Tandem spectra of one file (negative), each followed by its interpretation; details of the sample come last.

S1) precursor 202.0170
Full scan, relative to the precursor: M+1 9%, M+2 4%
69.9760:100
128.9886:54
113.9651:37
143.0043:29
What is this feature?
Likely formula C7H9NO4S ([M-H]-, ion C7H8NO4S-). Retention time: 0.4 min. CE 30.
Assigned peaks: m/z 69.9760 C2NS-; m/z 113.9651 C3NO2S- loss of C4H8O2

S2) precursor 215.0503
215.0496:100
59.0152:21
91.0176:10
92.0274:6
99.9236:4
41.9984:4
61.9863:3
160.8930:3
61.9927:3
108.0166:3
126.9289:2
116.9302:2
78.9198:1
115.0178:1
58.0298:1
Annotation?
Small ions: 59.0152 C2H3O2-. Candidate ion formulas, none certain: C8H11N2O3S- (score 0.29, explains 58%). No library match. The spectrum may be mixed. Retention time: 0.2 min. CE 30.

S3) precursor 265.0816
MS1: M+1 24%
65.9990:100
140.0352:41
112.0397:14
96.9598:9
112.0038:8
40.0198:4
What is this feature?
Ion formula probably C12H13N2O5-. This ion alone may not settle the call. Retention time: 0.4 min. CE 30.
Assigned peaks: m/z 65.9990 C3NO-; m/z 112.0038 C4H2NO3-; m/z 112.0397 C5H6NO2-; m/z 140.0352 C6H6NO3-

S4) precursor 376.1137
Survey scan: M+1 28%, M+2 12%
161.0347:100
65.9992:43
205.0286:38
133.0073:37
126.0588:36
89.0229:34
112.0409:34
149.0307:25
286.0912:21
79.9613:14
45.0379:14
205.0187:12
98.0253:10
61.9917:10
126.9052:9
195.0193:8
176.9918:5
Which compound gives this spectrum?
Small ions: 112.0409 C5H6NO2-, 98.0253 C4H4NO2-, 89.0229 C3H5O3-. Candidate ion formulas, none certain: C18H19FN3O3S- (score 0.09, explains 83%). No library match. Retention time: 0.4 min. CE 30.

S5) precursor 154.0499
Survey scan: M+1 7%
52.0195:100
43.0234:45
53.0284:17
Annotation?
Likely formula C7H9NO3 ([M-H]-, ion C7H8NO3-). Retention time: 0.4 min. CE 30.
Structure candidates for C7H9NO3 [M-H]-, most likely first: C=C(C#N)C(=O)OC(C)CO (in silico), p=7%; 2-methoxyethyl 2-cyanoprop-2-enoate, C=C(C#N)C(=O)OCCOC, p=4%; other, p=89%
Assigned peaks: m/z 52.0195 C3H2N-

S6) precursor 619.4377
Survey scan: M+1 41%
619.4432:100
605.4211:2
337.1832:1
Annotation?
Ion formula probably C40H59O5-. This ion alone may not settle the call. Retention time: 0.4 min. CE 30.
Assigned peaks: m/z 337.1832 C22H25O3-; m/z 605.4211 C39H57O5- loss of CH2; m/z 619.4432 C40H59O5- (precursor)

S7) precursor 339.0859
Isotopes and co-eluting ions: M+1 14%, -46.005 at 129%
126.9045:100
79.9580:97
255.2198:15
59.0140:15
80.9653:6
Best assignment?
The ion is C14H15N2O8-. This ion alone may not settle the call. Much of the strong signal is not assigned to this ion. Retention time: 0.4 min. CE 30.

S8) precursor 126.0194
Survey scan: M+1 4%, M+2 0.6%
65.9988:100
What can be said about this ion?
The ion is C5H4NO3-. A better scan would help confirm this. Retention time: 0.4 min. CE 30.
Assigned peaks: m/z 65.9988 C3NO- loss of C2H4O2

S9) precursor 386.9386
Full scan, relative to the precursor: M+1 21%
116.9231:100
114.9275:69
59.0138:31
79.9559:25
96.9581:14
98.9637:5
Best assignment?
Reads as inorganic or metal-containing ion. Retention time: 0.4 min. CE 30.

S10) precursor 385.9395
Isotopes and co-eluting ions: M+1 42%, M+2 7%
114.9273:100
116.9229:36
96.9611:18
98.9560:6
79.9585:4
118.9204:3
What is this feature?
Reads as inorganic or metal-containing ion. Retention time: 0.3 min. CE 30.

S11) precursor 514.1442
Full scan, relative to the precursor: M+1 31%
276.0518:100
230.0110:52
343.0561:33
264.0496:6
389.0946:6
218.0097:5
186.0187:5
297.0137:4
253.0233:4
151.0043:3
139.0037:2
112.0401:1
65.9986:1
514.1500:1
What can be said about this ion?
Candidate ion formulas, none certain: C24H24N3O10- (score 0.09, explains 100%). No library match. Retention time: 0.4 min. CE 30.

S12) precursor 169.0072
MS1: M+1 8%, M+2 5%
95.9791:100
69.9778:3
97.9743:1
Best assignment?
Ion formula probably C6H5N2O2S-. Retention time: 0.4 min. CE 30.

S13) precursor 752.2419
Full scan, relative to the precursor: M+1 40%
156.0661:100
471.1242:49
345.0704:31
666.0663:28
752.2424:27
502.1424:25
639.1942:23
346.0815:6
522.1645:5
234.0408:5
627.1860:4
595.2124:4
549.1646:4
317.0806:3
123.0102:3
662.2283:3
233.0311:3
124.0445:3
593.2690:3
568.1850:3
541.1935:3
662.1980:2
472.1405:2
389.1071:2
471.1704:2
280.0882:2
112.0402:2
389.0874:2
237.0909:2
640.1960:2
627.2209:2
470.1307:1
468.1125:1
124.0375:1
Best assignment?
Candidate ion formulas, none certain: C34H42NO18- (score 0.53, explains 89%). The first would be C34H43NO18 as [M-H]-. If C34H42NO18-: peaks explained: 639.1942 C29H35O16-, 627.1860 C28H35O16-, 502.1424 C17H28NO16-, 346.0815 C13H16NO10-, 234.0408 C11H8NO5-, 156.0661 C7H10NO3-. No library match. Retention time: 0.4 min. CE 30.

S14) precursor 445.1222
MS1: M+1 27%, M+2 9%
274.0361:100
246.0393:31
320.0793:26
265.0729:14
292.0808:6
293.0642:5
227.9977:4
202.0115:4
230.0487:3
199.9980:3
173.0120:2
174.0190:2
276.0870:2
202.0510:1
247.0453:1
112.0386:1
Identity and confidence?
Candidate ion formulas, none certain: C14H26N2O12P- (score 0.14, explains 100%); C16H21N4O11- (score 0.13, explains 100%). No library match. Retention time: 0.4 min. CE 30.

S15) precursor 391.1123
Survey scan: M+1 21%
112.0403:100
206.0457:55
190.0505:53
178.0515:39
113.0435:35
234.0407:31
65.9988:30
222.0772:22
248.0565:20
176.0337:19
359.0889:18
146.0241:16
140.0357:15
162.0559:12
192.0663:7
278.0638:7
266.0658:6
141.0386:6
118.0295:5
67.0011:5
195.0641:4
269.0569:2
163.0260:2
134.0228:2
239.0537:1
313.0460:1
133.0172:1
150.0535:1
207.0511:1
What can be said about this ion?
Likely formula C18H20N2O8 ([M-H]-, ion C18H19N2O8-). Retention time: 0.4 min. CE 30.
Assigned peaks: m/z 65.9988 C3NO-; m/z 112.0403 C5H6NO2-; m/z 118.0295 C7H4NO-; m/z 140.0357 C6H6NO3-; m/z 162.0559 C9H8NO2-; m/z 176.0337 C9H6NO3-; m/z 178.0515 C9H8NO3-; m/z 190.0505 C10H8NO3-; m/z 192.0663 C10H10NO3-; m/z 206.0457 C10H8NO4-; m/z 222.0772 C11H12NO4-; m/z 234.0407 C11H8NO5-; m/z 248.0565 C12H10NO5-; m/z 266.0658 C12H12NO6-; m/z 278.0638 C13H12NO6-; m/z 359.0889 C17H15N2O7- loss of CH4O

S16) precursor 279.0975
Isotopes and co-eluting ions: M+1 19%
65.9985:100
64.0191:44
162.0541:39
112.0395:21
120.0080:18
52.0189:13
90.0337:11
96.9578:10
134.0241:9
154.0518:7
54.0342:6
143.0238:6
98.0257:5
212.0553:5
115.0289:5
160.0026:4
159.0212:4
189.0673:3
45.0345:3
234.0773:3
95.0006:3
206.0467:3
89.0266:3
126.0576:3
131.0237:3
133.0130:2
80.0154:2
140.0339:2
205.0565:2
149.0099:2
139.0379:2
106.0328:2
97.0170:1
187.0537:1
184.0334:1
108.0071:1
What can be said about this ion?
Likely formula C13H16N2O5 ([M-H]-, ion C13H15N2O5-). Retention time: 0.4 min. CE 30.
Assigned peaks: m/z 52.0189 C3H2N-; m/z 54.0342 C3H4N-; m/z 64.0191 C4H2N-; m/z 65.9985 C3NO-; m/z 90.0337 C6H4N-; m/z 98.0257 C4H4NO2-; m/z 112.0395 C5H6NO2-; m/z 134.0241 C7H4NO2-; m/z 154.0518 C7H8NO3-; m/z 162.0541 C9H8NO2-; m/z 212.0553 C9H10NO5- loss of C4H5N

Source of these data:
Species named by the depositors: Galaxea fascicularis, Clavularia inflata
Mass spectrometer: ABI Sciex 6600 TripleTOF
Preparation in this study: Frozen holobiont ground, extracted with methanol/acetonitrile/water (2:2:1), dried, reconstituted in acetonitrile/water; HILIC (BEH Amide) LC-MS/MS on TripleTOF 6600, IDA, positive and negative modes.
Method: HILIC, negative mode
Treatment: control (27 °C)
Time: 72 h
Material: whole coral holobiont
This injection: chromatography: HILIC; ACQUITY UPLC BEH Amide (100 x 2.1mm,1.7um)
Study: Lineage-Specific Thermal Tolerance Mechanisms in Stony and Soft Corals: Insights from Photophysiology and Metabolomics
